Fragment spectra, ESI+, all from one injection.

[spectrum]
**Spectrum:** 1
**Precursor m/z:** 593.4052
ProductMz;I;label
97.1038;333;
109.0955;377;
111.0799;367;C7H11O+
111.1177;364;C8H15+
135.1164;529;C10H15+
149.1262;475;
163.1487;548;C12H19+
177.1634;355;C13H21+
195.0650;513;C10H11O4+
213.0752;1860;C10H13O5+
247.2402;1141;
248.2451;348;
265.2518;1074;C18H33O+
310.3153;456;
311.2946;1178;C20H39O2+
335.2231;396;C20H31O4+
352.2474;342;
421.2570;821;C22H38NaO6+
477.3212;387;C26H46NaO6+
479.2607;824;C24H40NaO8+
481.2825;1232;
533.3816;1356;C30H54NaO6+ (loss of C2H4O2)
534.3807;478;
590.4168;367;
590.5190;1128;
591.3872;2695;
591.4524;1461;
593.4027;9999;C32H58NaO8+ precursor
-> Ion C32H58NaO8+, likely [M+Na]+ of C32H58O8; structure open. A better scan would help confirm this. RT 10.0 min.
Structure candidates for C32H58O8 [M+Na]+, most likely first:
tris(2-ethylhexyl) 2-acetyloxypropane-1,2,3-tricarboxylate, CCCCC(CC)COC(=O)CC(CC(=O)OCC(CC)CCCC)(OC(C)=O)C(=O)OCC(CC)CCCC: 0.41
CC(=O)OC(CC(=O)OCCCCCC(C)C)(CC(=O)OCCCCCC(C)C)C(=O)OCCCCCC(C)C: 0.05
none of these: 0.54

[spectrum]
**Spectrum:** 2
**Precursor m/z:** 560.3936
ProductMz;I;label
163.1097;194;C9H16NaO+
190.1223;202;C12H16NO+
208.1328;269;C12H18NO2+
209.1233;178;
216.0972;265;
218.1165;174;C13H16NO2+
236.1273;1050;C13H18NO3+
237.1303;289;
254.1366;269;C11H21NNaO4+
276.1208;304;C13H19NNaO4+
305.1679;203;
388.2440;1124;C21H35NNaO4+
448.2709;1581;
449.2682;393;
498.3568;312;
499.3560;172;
500.3721;1627;
501.3745;614;
502.3862;225;
557.4334;246;
558.3795;314;
558.4641;219;
560.3936;9999;C31H55NNaO6+ precursor
-> Ion C31H55NNaO6+, likely [M+Na]+ of C31H55NO6; structure open. RT 9.7 min.

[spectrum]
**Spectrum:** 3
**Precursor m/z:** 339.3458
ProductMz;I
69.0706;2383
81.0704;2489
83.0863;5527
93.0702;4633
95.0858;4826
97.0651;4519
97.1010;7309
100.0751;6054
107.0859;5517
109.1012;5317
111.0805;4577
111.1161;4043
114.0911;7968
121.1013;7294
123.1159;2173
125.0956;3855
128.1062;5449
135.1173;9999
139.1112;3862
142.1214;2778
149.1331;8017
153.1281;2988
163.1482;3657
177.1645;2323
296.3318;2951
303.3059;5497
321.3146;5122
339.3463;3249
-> Low-mass fragments fit 135.1173 C10H15+, 123.1159 C9H15+, 121.1013 C9H13+, 111.1161 C8H15+, 109.1012 C8H13+, 107.0859 C8H11+, 97.1010 C7H13+, 97.0651 C6H9O+, 95.0858 C7H11+, 93.0702 C7H9+, 83.0863 C6H11+, 81.0704 C6H9+, 69.0706 C5H9+. RT 9.7 min.

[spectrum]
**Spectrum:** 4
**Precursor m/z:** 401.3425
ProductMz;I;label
81.0705;449;C6H9+
95.0856;1304;C7H11+
107.0865;494;C8H11+
109.1013;1169;C8H13+
121.1025;529;
123.1171;576;C9H15+
131.0851;512;C10H11+
133.1017;867;C10H13+
135.1148;835;
145.1005;808;C11H13+
147.1188;823;
149.0962;412;C10H13O+
157.1019;1023;C12H13+
159.1164;958;C12H15+
161.0968;626;C11H13O+
161.1335;416;
163.1489;401;C12H19+
173.1308;402;
175.1116;2175;C12H15O+
177.1271;577;C12H17O+
213.1641;399;C16H21+
229.1597;451;C16H21O+
253.1933;549;
291.2704;861;
365.3208;1749;C27H41+ (loss of 2 H2O)
383.3321;3137;C27H43O+ (loss of H2O)
384.3381;842;
401.3424;9999;C27H45O2+ precursor
-> Ion C27H45O2+, likely [M+H]+ of C27H44O2; structure open. RT 9.4 min.
Structure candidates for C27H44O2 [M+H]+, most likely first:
CC(C)CCCC(C)C1CCC2C3CC(O)C4=CC(=O)CCC4(C)C3CCC12C: 0.15
CC(C)CCCC(C)C1CCC2C3CCC45OC4C(=O)CCC5(C)C3CCC12C: 0.08
CC(C)CCCC(C)C1CCC2C3C(O)CC4=CCC(=O)CC4(C)C3CCC12C: 0.07
none of these: 0.70

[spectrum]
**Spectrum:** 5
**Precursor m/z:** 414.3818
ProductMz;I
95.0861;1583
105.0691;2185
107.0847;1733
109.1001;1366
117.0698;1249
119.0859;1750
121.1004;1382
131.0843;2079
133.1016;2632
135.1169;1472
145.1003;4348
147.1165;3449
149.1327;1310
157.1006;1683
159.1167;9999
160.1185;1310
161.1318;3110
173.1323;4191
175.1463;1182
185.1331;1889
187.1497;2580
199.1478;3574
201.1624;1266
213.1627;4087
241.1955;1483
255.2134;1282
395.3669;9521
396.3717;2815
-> Ion formula C29H49O+; adduct and structure open. What was isolated is the M+1 isotope of that ion. RT 9.7 min.

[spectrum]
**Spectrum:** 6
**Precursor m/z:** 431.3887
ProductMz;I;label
95.0858;1205;C7H11+
97.1012;688;C7H13+
105.0699;601;C8H9+
107.0848;793;C8H11+
119.0863;478;C9H11+
121.1002;444;C9H13+
133.0995;1135;
135.0787;496;
135.1163;671;C10H15+
145.1019;740;C11H13+
147.1140;807;
149.1287;559;
151.0748;1009;C9H11O2+
159.1165;2605;C12H15+
161.1332;768;C12H17+
173.1311;1034;
177.1254;685;
185.1314;489;C14H17+
187.1490;674;C14H19+
201.1610;681;
213.1644;1030;C16H21+
215.1800;482;C16H23+
227.1794;552;C17H23+
241.1963;622;
395.3714;3230;
396.3727;482;
413.3784;9999;C29H49O+ (loss of H2O)
414.3824;2500;
-> Ion C29H51O2+, likely [M+H]+ of C29H50O2; structure open. Class: Steroids and steroid derivatives. RT 9.1 min.
Structure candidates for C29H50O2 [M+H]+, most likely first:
Stigmast-4-ene-3,6-diol, CCC(CCC(C)C1CCC2C3CC(O)C4=CC(O)CCC4(C)C3CCC12C)C(C)C: 0.22
CCC(CCC(C)C1CCC2C3C=CC4(O)CC(O)CCC4(C)C3CCC12C)C(C)C: 0.07
CCC(CCC(C)C1CCC2C3CC4OC45CC(O)CCC5(C)C3CCC12C)C(C)C: 0.04
CC(C)CCCC(C)C1CCC2C3CC=C4C(C)(C)C(O)C(O)CC4(C)C3CCC12C: 0.03
none of these: 0.64

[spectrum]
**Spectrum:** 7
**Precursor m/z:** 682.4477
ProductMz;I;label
95.0868;2385;
107.0859;1432;C8H11+
109.1001;3132;
119.0861;1805;C9H11+
123.1165;1949;C9H15+
133.1037;2223;
138.0553;3823;C7H8NO2+
147.1172;2409;C11H15+
161.1315;2042;C12H17+
187.1484;2510;C14H19+
189.1637;5859;C14H21+
190.1649;1313;
191.1787;1420;C14H23+
201.1627;3288;C15H21+
203.1784;5546;C15H23+
204.1821;1289;
215.1793;2160;C16H23+
227.1789;1576;C17H23+
229.1954;1339;C17H25+
295.2382;1582;
329.2860;1980;
405.3547;9999;
406.3539;3213;C22H48NO5+
423.3619;5126;C30H47O+
527.3898;8046;C37H51O2+
528.3951;4401;C37H52O2+•
679.4472;3879;
680.4398;1992;
-> Tentative composition C44H60NO5+. RT 9.5 min.

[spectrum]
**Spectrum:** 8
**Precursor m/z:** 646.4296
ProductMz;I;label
207.1384;568;C13H19O2+
234.1505;1289;
262.1410;613;C13H21NNaO3+
280.1541;1310;C15H22NO4+
317.1772;519;C22H23NO+•
391.3015;440;
474.2820;785;C25H41NNaO6+
508.5123;1428;
509.5134;751;
534.3047;978;C27H45NNaO8+
535.3113;583;C27H46NNaO8+•
586.4064;1305;C33H57NNaO6+ (loss of C2H4O2)
587.4049;953;
643.4714;395;
644.4202;474;
646.4312;9999;C35H61NNaO8+ precursor
-> Ion C35H61NNaO8+, likely [M+Na]+ of C35H61NO8; structure open. A better scan would help confirm this. RT 9.5 min.

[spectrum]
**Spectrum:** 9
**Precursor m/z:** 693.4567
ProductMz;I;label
151.0747;119;C9H11O2+
171.1037;71;
189.1144;155;
193.0838;63;C9H14NaO3+
209.0771;92;
211.0938;632;C9H16NaO4+
227.1288;207;C12H19O4+
249.1040;103;
326.3016;57;
357.2819;56;
435.1971;56;C21H32NaO8+
437.2156;850;C21H34NaO8+
438.2176;172;
483.3698;177;C28H51O6+
484.3744;113;
505.3502;1324;
506.3563;435;
507.3590;101;
534.5156;86;
550.5175;144;
551.5319;157;
552.5355;1170;
553.5439;459;
554.5432;110;
690.4617;70;
691.4482;391;
693.4565;9999;C37H66NaO10+ precursor
-> Tentative composition C37H66NaO10+. RT 9.5 min.

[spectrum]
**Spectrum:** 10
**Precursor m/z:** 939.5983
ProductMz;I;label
219.1764;69;
415.1756;120;C23H27O7+
416.1933;83;C25H29NaO4+•
471.2369;118;
472.2414;137;
527.3006;116;
528.3093;130;C31H44O7+•
529.3073;67;C36H42NaO2+
582.2578;69;C34H39NaO7+•
638.3072;90;
937.5845;90;
939.5971;9999;C56H84NaO10+ precursor
-> Tentatively CC(C)(C)c1cc(CCC(=O)OCC(CO)(COC(=O)CCc2cc(C(C)(C)C)c(O)c(C(C)(C)C)c2)COC(=O)CCc2cc(C(C)(C)C)c(O)c(C(C)(C)C)c2)cc(C(C)(C)C)c1O (C56H84O10, [M+Na]+). Another ion of the same compound would help confirm this. RT 10.1 min.

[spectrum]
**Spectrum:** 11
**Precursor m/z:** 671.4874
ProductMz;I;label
135.1152;595;
147.1139;439;
149.1323;803;C11H17+
161.1323;326;
163.1485;629;C12H19+
175.1478;489;C13H19+
181.1243;357;
193.1230;392;
195.1420;609;
203.1774;390;
215.1796;321;
229.1922;352;
235.1696;373;
247.1708;969;
247.2417;496;C18H31+
261.1846;678;C17H25O2+
265.2537;775;C18H33O+
275.2005;609;C18H27O2+
283.2618;713;C18H35O2+
311.2697;456;
321.2594;666;C24H33+
339.2684;1694;C24H35O+
357.2789;9999;C24H37O2+
358.2828;1523;
583.3940;543;
584.3989;444;
671.4855;685;C41H67O7+ precursor
-> Tentative composition C41H67O7+. RT 10.3 min.
Structure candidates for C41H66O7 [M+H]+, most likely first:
CC(CCC(=O)O)C1CCC2C3CCC4CC(OC5OC6OC(C)(C)C7CCC8C(C)CCC(C5C)C68O7)CCC4(C)C3CC(O)C12C: 0.39
none of these: 0.61

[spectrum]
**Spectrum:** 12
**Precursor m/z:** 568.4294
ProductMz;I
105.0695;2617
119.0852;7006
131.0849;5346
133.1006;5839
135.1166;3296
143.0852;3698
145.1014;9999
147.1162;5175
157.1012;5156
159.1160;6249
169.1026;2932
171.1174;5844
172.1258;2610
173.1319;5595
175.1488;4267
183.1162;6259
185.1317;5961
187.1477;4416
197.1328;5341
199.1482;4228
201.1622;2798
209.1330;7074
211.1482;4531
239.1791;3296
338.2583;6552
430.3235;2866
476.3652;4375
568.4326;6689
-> Low-mass fragments fit 173.1319 C13H17+, 171.1174 C13H15+, 159.1160 C12H15+, 157.1012 C12H13+, 147.1162 C11H15+, 145.1014 C11H13+, 143.0852 C11H11+, 135.1166 C10H15+, 133.1006 C10H13+, 131.0849 C10H11+, 119.0852 C9H11+, 105.0695 C8H9+. RT 9.6 min.

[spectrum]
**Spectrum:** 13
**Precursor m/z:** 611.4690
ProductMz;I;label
149.1337;366;
285.2225;300;
405.3521;468;C30H45+
423.3616;9999;C30H47O+
424.3658;3257;
425.3709;642;
-> Ion C39H63O5+, likely [M+H]+ of C39H62O5; structure open. Class: Prenol lipids. RT 10.1 min.

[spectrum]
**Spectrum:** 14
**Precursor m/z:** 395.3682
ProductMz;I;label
81.0702;1893;C6H9+
91.0550;1262;C7H7+
93.0694;1284;C7H9+
95.0851;2546;C7H11+
105.0702;2629;C8H9+
107.0856;2123;C8H11+
109.1009;2384;C8H13+
117.0694;1975;C9H9+
119.0852;1633;C9H11+
121.1012;1387;C9H13+
123.1160;1670;C9H15+
131.0852;3664;C10H11+
133.1004;4907;C10H13+
135.1157;1268;
143.0856;1391;C11H11+
145.1006;9999;C11H13+
147.1167;5746;C11H15+
149.0240;1294;
149.1315;1203;C11H17+
157.1008;2805;C12H13+
159.1164;8651;C12H15+
160.1204;1310;
161.1324;1938;C12H17+
173.1318;2866;C13H17+
185.1311;1588;
199.1475;2120;C15H19+
213.1637;1816;C16H21+
395.3676;6640;C29H47+ precursor
-> Tentative composition C29H47+. RT 9.7 min.
Structure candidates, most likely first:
Ikshusterol, CCC(CCC(C)C1CCC2C3C(O)C=C4CC(O)CCC4(C)C3CCC12C)C(C)C as [M+H-2H2O]+: 0.19
Stigmast-4-ene-3,6-diol, CCC(CCC(C)C1CCC2C3CC(O)C4=CC(O)CCC4(C)C3CCC12C)C(C)C as [M+H-2H2O]+: 0.04
CCC(CCC(C)C1CCC2C3C=CC4=CC=CCC4(C)C3CCC12C)C(C)C as [M+H]+: 0.04
none of these: 0.73

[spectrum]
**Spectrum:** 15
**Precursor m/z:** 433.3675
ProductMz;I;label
81.0726;378;
95.0867;1069;
109.1022;503;
123.0787;862;
135.0800;599;C9H11O+
137.0594;484;C8H9O2+
137.1334;369;
151.0749;8310;C9H11O2+
152.0812;2379;
163.0745;917;C10H11O2+
163.1121;659;C11H15O+
164.0834;2822;C10H12O2+•
165.0867;1023;
173.1013;447;
176.0813;364;
177.0913;1245;C11H13O2+
187.1173;359;
189.0898;1886;
191.1067;9999;C12H15O2+
192.1098;1554;
193.1132;350;
205.1223;1498;C13H17O2+
217.1227;567;C14H17O2+
295.3026;950;
-> Tentative composition C28H49O3+. RT 9.8 min.
Structure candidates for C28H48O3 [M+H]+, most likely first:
13'-Hydroxy-gamma-tocopherol, Cc1c(O)cc2c(c1C)OC(C)(CCCC(C)CCCC(C)CCCC(C)CO)CC2: 0.10
Cc1c(O)cc2c(c1C)OC(C)(CCCC(C)CCCC(C)CCCC(C)C)C(O)C2 (in silico): 0.03
Cc1cc(O)c(C)c2c1OC(C)(CCCC(C)CCCC(C)CCCC(C)CO)CC2 (in silico): 0.03
none of these: 0.84

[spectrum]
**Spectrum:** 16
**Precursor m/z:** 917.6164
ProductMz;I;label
149.0593;560;C9H9O2+
163.1107;379;
219.1743;933;C15H23O+
259.1686;508;C17H23O2+
415.1760;9999;C23H27O7+
416.1790;2406;
417.1849;413;
471.2384;9257;C27H35O7+
472.2427;2690;
473.2418;537;
527.3011;9813;C31H43O7+
528.3038;3571;
529.3077;579;
563.2290;2059;C32H35O9+
564.2344;577;
581.2405;3032;C32H37O10+
582.2425;1258;
583.3654;934;C35H51O7+
619.2894;1889;C36H43O9+
620.2918;720;
637.3024;1882;C36H45O10+
638.3047;847;
639.4250;589;C39H59O7+
675.3538;1847;C40H51O9+
676.3554;881;
693.3676;1133;
731.4182;1687;C44H59O9+
732.4199;804;
-> Tentatively CC(C)(C)c1cc(CCC(=O)OCC(CO)(COC(=O)CCc2cc(C(C)(C)C)c(O)c(C(C)(C)C)c2)COC(=O)CCc2cc(C(C)(C)C)c(O)c(C(C)(C)C)c2)cc(C(C)(C)C)c1O (C56H84O10, [M+H]+). RT 10.1 min.
Structure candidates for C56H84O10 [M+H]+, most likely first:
CC(C)(C)c1cc(CCC(=O)OCC(CO)(COC(=O)CCc2cc(C(C)(C)C)c(O)c(C(C)(C)C)c2)COC(=O)CCc2cc(C(C)(C)C)c(O)c(C(C)(C)C)c2)cc(C(C)(C)C)c1O: 0.64
none of these: 0.36

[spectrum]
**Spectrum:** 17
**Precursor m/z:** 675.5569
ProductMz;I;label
135.1162;406;C10H15+
147.1159;316;
161.1354;308;
163.1484;336;
189.1629;326;
193.1228;371;
215.1807;382;
221.1515;456;
247.1686;711;C16H23O2+
247.2410;388;
249.1866;337;
261.1858;463;C17H25O2+
265.2507;835;
275.2011;561;C18H27O2+
283.2650;666;
311.2740;535;C23H35+
321.2564;471;C24H33+
339.2683;1339;C24H35O+
357.2791;9999;C24H37O2+
358.2822;2245;
359.2850;359;
673.4995;467;
-> Ion C42H75O6+, likely [M+H]+ of C42H74O6; structure open. RT 10.3 min.
Structure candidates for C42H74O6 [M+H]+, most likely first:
CCCCCCC(O)CCCCCCCCCCC(=O)OC1CCC2(C)C(CCC3C2CC(O)C2(C)C(C(C)CCC(=O)O)CCC32)C1 (in silico): 0.08
CCCCCCC(O)CCCCCCCCCCC(=O)OC1CCC2(C)C(C1)CC(O)C1C2CCC2(C)C(C(C)CCC(=O)O)CCC12 (in silico): 0.06
none of these: 0.86

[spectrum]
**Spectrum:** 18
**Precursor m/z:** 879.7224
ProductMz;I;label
252.2698;314;
264.2690;2060;
265.2720;461;
451.3556;9999;
452.3584;3650;
453.3588;477;
469.3679;2499;C31H49O3+
470.3654;747;
506.5026;355;
518.4910;1080;
520.5118;319;
536.5080;1576;
537.5092;515;
860.6201;317;
-> Tentative composition C58H96NaO4+. RT 9.9 min.

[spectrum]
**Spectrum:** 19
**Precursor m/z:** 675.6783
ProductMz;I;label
111.1158;732;C8H15+
121.1011;669;C9H13+
125.1289;634;
128.1078;1052;C7H14NO+
135.1162;1142;C10H15+
149.1326;773;C11H17+
151.1556;592;
195.1753;627;C13H23O+
240.2318;585;C15H30NO+
285.1295;543;
303.3074;1492;
321.3156;1492;C22H41O+
322.3173;1205;
338.3405;9999;C22H44NO+
339.3431;1456;
537.4811;829;
673.4698;983;
673.5002;1066;
-> Ion formula C44H87N2O2+; adduct and structure open. A better scan would help confirm this. RT 9.7 min.

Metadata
Organism or sample type: Homo sapiens
Instrument: maXis
Study design: Untargeted LC-MS/MS metabolomics of human fecal samples extracted with methanol.
Preparation in this study: Standard methanol extraction of feces; C18 reversed-phase UHPLC; Bruker maXis Impact Q-TOF, positive mode LC-MS/MS.
Extract: methanol
Material: feces
Method: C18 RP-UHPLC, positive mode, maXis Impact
Study: DDW fecal samples
Accession: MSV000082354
